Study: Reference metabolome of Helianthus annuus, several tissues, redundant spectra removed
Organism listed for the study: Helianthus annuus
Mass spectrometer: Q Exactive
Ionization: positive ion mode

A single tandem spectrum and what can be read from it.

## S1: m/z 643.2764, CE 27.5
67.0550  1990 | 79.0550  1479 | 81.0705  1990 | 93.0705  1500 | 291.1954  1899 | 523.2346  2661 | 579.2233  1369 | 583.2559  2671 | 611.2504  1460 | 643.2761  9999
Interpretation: Best ion formula, uncertain: C35H39N4O8+. The call may need more than this one scan. Estimated probability 0.59.
Peaks:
- 643.2761: C35H39N4O8+ precursor
- 611.2504: C34H35N4O7+
- 583.2559: C33H35N4O6+
- 93.0705: C7H9+
- 81.0705: C6H9+
- 79.0550: C6H7+
- 67.0550: C5H7+
